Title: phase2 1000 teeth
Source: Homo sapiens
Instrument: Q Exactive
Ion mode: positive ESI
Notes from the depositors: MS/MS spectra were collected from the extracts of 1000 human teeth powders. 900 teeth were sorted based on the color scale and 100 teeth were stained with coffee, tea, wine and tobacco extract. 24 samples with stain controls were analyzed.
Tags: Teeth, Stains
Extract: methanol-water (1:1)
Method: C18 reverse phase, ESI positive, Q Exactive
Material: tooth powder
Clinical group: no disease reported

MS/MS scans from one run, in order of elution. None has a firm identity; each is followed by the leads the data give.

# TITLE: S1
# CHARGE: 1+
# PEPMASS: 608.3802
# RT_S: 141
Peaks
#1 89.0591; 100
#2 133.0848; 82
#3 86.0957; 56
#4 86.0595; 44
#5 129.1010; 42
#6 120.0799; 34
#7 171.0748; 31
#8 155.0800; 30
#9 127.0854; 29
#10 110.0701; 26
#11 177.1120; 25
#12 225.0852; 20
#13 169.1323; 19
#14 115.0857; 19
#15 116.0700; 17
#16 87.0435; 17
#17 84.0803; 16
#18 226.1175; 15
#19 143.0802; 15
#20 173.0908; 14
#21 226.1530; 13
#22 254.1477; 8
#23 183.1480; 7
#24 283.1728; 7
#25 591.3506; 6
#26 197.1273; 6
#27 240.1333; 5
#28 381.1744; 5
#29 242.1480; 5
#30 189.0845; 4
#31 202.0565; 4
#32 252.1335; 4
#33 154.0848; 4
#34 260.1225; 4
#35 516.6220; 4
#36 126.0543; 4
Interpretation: Ion formula C26H58NO14+; adduct and structure open. This scan alone may not settle the call.
Peaks:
  87.0435 C4H7O2+
  89.0591 C4H9O2+
  133.0848 C6H13O3+
  154.0848 C8H12NO2+
  226.1175 C12H18O4+•
  283.1728 C12H27O7+

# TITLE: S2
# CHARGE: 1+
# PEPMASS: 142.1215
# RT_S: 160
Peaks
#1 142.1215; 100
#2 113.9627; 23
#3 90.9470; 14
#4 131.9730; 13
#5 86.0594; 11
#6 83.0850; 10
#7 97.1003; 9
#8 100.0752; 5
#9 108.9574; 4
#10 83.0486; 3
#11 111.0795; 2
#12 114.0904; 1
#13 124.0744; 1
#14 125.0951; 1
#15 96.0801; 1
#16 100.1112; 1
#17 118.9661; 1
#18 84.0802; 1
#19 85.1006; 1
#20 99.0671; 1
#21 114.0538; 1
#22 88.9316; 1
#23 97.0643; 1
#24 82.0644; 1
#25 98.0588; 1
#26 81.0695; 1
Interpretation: Tentative composition C8H16NO+.

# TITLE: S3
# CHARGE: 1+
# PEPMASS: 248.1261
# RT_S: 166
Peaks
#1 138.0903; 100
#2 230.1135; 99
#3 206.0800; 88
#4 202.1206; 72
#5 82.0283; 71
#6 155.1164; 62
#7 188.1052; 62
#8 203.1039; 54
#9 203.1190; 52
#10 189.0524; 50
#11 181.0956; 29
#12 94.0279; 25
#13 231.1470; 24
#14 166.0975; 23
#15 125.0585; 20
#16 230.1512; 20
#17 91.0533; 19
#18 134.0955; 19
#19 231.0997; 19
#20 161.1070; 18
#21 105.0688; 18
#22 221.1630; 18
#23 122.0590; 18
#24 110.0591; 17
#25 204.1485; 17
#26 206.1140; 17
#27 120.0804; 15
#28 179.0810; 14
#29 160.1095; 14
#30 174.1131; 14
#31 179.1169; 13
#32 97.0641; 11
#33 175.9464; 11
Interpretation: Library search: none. No confident formula. Precursor loses C3H6 to 206.0800, CH2O2 to 202.1206, C3H9N to 189.0524, C2H4O2 to 188.1052. Low-mass fragments fit 138.0903 C8H12NO+, 134.0955 C9H12N+, 122.0590 C7H8NO+, 120.0804 C8H10N+, 110.0591 C6H8NO+, 105.0688 C8H9+, 97.0641 C6H9O+, 94.0279 C5H4NO+, 91.0533 C7H7+, 82.0283 C4H4NO+. Commonly read as 91.0533 (benzyl or tropylium), though other structures fit.

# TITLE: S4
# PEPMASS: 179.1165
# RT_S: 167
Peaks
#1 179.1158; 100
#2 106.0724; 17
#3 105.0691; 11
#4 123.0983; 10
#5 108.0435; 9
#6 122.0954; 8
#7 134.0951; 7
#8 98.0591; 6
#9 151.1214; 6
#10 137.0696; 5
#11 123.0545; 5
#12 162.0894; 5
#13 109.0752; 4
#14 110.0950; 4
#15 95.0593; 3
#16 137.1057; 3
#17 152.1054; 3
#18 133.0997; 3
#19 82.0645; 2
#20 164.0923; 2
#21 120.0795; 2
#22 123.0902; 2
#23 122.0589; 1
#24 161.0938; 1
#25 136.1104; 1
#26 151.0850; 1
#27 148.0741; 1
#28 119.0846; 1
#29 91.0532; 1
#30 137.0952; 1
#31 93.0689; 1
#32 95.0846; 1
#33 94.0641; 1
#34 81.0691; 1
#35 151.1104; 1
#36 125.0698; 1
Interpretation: Tentative composition C10H15N2O+.
Peaks:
  81.0691 C6H9+
  82.0645 C5H8N+
  91.0532 C7H7+
  93.0689 C7H9+
  94.0641 C6H8N+
  95.0593 C5H7N2+
  95.0846 C7H11+
  98.0591 C5H8NO+
  105.0691 C8H9+
  108.0435 C6H6NO+
  109.0752 C6H9N2+
  110.0950 C7H12N+
  119.0846 C9H11+
  120.0795 C8H10N+
  122.0589 C7H8NO+
  122.0954 C8H12N+
  123.0545 C6H7N2O+
  123.0902 C7H11N2+
  125.0698 C6H9N2O+
  134.0951 C9H12N+
  136.1104 C9H14N+
  137.0696 C7H9N2O+
  137.0952 C9H13O+
  137.1057 C8H13N2+
  148.0741 C9H10NO+
  151.0850 C8H11N2O+
  151.1214 C9H15N2+
  152.1054 C9H14NO+
  162.0894 C10H12NO+
  164.0923 C9H12N2O+•
  179.1158 precursor

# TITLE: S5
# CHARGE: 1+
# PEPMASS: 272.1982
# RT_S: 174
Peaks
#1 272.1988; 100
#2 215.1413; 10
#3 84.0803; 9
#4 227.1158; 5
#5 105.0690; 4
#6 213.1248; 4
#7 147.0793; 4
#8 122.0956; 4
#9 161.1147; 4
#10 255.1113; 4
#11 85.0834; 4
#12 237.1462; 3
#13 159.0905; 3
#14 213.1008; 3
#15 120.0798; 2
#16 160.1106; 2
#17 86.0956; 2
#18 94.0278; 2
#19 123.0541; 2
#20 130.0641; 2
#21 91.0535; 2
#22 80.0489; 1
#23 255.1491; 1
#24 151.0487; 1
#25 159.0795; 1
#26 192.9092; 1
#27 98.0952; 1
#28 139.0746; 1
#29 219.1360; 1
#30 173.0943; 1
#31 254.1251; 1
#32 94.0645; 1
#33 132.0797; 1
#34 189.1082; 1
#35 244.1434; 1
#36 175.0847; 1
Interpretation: Tentative composition C18H26NO+.
Peaks:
  80.0489 C5H6N+
  84.0803 C5H10N+
  86.0956 C5H12N+
  91.0535 C7H7+
  94.0278 C5H4NO+
  94.0645 C6H8N+
  98.0952 C6H12N+
  105.0690 C8H9+
  120.0798 C8H10N+
  122.0956 C8H12N+
  130.0641 C9H8N+
  132.0797 C9H10N+
  147.0793 C10H11O+
  159.0795 C11H11O+
  160.1106 C11H14N+
  173.0943 C12H13O+
  213.1248 C15H17O+
  215.1413 C15H19O+
  272.1988 precursor
Possible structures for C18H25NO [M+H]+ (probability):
  Dextromethorphan, COc1ccc2c(c1)C13CCCCC1C(C2)N(C)CC3: 0.34
  CC1CCC23CCN(C)C(Cc4ccc(O)cc42)C3C1: 0.05
  none of these: 0.61

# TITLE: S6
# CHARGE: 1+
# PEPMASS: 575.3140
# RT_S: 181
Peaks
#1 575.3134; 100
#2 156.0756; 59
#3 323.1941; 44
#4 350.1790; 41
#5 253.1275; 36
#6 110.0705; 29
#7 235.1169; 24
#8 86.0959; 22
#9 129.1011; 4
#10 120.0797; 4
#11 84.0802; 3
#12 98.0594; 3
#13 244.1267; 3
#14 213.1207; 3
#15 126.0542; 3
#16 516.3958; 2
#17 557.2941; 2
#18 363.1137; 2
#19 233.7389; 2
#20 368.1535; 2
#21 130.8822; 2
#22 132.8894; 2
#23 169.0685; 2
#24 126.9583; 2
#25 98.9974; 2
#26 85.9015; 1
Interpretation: Likely formula C28H42N6O7 ([M+H]+, ion C28H43N6O7+).
Peaks:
  84.0802 C5H10N+
  86.0959 C5H12N+
  98.0594 C5H8NO+
  110.0705 C5H8N3+
  120.0797 C8H10N+
  126.0542 C6H8NO2+
  129.1011 C6H13N2O+
  156.0756 C6H10N3O2+
  235.1169 C11H15N4O2+
  244.1267 C10H18N3O4+
  253.1275 C11H17N4O3+
  350.1790 C16H24N5O4+
  575.3134 precursor

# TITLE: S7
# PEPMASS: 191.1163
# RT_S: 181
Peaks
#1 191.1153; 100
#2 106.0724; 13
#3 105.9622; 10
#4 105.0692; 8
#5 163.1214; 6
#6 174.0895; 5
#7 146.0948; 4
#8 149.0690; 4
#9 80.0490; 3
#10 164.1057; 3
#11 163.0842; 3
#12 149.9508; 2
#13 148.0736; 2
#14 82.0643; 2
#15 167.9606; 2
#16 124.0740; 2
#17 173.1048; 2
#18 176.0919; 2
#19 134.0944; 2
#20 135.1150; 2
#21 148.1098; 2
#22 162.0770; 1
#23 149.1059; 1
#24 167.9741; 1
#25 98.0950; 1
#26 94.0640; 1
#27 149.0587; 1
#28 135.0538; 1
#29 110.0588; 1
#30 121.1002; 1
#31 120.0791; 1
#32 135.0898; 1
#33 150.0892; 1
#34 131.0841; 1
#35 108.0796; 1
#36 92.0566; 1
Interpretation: Likely formula C11H14N2O ([M+H]+, ion C11H15N2O+).
Peaks:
  80.0490 C5H6N+
  82.0643 C5H8N+
  94.0640 C6H8N+
  98.0950 C6H12N+
  105.0692 C8H9+
  110.0588 C6H8NO+
  120.0791 C8H10N+
  121.1002 C9H13+
  124.0740 C7H10NO+
  131.0841 C10H11+
  134.0944 C9H12N+
  135.0538 C7H7N2O+
  135.0898 C8H11N2+
  135.1150 C10H15+
  146.0948 C10H12N+
  148.0736 C9H10NO+
  149.0690 C8H9N2O+
  149.1059 C9H13N2+
  150.0892 C9H12NO+
  163.1214 C10H15N2+
  164.1057 C10H14NO+
  174.0895 C11H12NO+
  191.1153 precursor

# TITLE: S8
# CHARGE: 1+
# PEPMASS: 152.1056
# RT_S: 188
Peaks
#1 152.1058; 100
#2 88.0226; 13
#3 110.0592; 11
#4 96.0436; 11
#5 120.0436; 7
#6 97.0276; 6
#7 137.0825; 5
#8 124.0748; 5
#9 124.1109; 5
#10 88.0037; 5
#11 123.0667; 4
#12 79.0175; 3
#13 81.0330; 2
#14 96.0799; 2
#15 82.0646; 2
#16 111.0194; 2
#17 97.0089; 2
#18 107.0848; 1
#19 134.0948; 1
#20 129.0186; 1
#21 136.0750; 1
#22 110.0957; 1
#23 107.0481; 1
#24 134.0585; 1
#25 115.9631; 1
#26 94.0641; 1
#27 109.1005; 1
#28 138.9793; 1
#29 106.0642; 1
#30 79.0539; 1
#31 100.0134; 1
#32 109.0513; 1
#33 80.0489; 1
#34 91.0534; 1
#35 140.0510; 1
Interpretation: Ion formula C9H14NO+; adduct and structure open.
Peaks:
  79.0175 C5H3O+
  79.0539 C6H7+
  80.0489 C5H6N+
  81.0330 C5H5O+
  82.0646 C5H8N+
  94.0641 C6H8N+
  96.0436 C5H6NO+
  96.0799 C6H10N+
  106.0642 C7H8N+
  107.0481 C7H7O+
  107.0848 C8H11+
  109.1005 C8H13+
  110.0592 C6H8NO+
  110.0957 C7H12N+
  123.0667 C7H9NO+•
  124.0748 C7H10NO+
  124.1109 C8H14N+
  134.0948 C9H12N+
  136.0750 C8H10NO+
  137.0825 C8H11NO+•
  152.1058 precursor

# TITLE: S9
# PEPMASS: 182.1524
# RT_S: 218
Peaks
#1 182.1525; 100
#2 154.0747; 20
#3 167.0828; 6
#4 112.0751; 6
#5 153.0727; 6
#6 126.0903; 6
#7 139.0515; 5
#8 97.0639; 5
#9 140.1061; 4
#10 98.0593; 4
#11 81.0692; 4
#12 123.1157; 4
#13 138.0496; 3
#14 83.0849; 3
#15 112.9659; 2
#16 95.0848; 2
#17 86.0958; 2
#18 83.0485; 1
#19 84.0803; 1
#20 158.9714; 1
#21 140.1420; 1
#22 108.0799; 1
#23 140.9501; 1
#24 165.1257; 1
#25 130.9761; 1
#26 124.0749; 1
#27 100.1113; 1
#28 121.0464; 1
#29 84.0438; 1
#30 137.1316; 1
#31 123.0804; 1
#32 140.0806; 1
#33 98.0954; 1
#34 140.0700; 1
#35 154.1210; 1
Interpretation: Likely formula C11H19NO ([M+H]+, ion C11H20NO+).

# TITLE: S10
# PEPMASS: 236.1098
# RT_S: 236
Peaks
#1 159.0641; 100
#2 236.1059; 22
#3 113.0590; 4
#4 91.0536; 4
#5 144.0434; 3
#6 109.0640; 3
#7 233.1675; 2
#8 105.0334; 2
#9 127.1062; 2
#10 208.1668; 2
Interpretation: [M+NH4]+ of C9H14O6; probably triacetin, CC(=O)OCC(COC(C)=O)OC(C)=O or a near isomer.
Peaks:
  113.0590 C6H9O2+
  159.0641 C7H11O4+
Possible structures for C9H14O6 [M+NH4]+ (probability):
  triacetin, CC(=O)OCC(COC(C)=O)OC(C)=O: 0.39
  none of these: 0.61

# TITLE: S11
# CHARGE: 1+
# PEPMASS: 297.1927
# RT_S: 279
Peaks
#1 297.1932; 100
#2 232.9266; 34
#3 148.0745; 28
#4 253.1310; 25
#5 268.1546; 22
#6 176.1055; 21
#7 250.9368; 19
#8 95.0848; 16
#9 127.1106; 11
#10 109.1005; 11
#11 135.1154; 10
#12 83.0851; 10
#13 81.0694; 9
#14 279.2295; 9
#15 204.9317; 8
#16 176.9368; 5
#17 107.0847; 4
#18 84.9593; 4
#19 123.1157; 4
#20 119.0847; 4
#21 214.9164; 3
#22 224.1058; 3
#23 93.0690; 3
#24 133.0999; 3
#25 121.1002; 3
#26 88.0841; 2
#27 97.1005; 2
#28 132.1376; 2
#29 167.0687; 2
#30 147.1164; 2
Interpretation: Likely formula C19H24N2O ([M+H]+, ion C19H25N2O+).
Peaks:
  81.0694 C6H9+
  83.0851 C6H11+
  93.0690 C7H9+
  95.0848 C7H11+
  97.1005 C7H13+
  107.0847 C8H11+
  109.1005 C8H13+
  119.0847 C9H11+
  121.1002 C9H13+
  123.1157 C9H15+
  127.1106 C8H15O+
  132.1376 C7H18NO+
  133.0999 C10H13+
  135.1154 C10H15+
  147.1164 C11H15+
  148.0745 C9H10NO+
  176.1055 C11H14NO+
  224.1058 C15H14NO+
  253.1310 C16H17N2O+
  268.1546 C17H20N2O+•
  297.1932 precursor
Possible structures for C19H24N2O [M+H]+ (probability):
  [4-(diethylamino)phenyl]-[4-(ethylamino)phenyl]methanone, CCNc1ccc(C(=O)c2ccc(N(CC)CC)cc2)cc1: 0.11
  [4-(diethylamino)phenyl]-[4-(dimethylamino)phenyl]methanone, CCN(CC)c1ccc(C(=O)c2ccc(N(C)C)cc2)cc1: 0.07
  none of these: 0.82

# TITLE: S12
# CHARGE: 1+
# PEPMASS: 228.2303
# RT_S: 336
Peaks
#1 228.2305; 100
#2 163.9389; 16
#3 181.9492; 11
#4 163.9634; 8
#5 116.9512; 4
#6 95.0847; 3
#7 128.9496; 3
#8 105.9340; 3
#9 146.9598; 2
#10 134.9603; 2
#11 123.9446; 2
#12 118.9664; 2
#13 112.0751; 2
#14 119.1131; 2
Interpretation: Likely inorganic or metal-containing ion.

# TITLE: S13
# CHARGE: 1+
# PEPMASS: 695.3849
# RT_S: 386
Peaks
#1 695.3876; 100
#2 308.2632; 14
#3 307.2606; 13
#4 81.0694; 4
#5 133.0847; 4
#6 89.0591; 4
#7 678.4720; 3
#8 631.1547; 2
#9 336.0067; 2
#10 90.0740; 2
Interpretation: Tentative composition C39H55N2O9+. Another ion of the same compound would help confirm this.
Peaks:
  81.0694 C6H9+
  307.2606 C20H35O2+
  695.3876 precursor

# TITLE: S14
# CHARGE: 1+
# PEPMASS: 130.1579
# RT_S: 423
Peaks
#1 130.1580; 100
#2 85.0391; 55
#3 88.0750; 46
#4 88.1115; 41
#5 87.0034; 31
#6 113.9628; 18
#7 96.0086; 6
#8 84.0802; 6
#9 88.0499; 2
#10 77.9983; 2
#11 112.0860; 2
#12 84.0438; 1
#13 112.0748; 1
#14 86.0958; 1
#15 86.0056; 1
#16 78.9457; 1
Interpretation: Tentative composition C8H20N+. This spectrum alone may not be enough to confirm it.

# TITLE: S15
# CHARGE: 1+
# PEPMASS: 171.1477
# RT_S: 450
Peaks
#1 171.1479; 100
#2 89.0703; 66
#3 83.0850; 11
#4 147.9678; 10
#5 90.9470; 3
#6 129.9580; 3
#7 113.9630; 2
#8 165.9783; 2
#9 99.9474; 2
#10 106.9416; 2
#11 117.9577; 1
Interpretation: Likely formula C9H18N2O ([M+H]+, ion C9H19N2O+). This scan alone may not settle the call.
Peaks:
  83.0850 C6H11+
  89.0703 C3H9N2O+
  171.1479 precursor

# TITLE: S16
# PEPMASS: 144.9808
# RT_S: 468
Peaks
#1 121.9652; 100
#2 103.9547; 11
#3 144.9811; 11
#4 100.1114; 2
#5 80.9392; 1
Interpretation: Likely inorganic or metal-containing ion.

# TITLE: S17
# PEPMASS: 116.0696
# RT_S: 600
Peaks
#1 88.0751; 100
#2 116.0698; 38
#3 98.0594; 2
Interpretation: Likely formula C5H9NO2 ([M+H]+, ion C5H10NO2+).
Peaks:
  88.0751 C4H10NO+
  116.0698 precursor
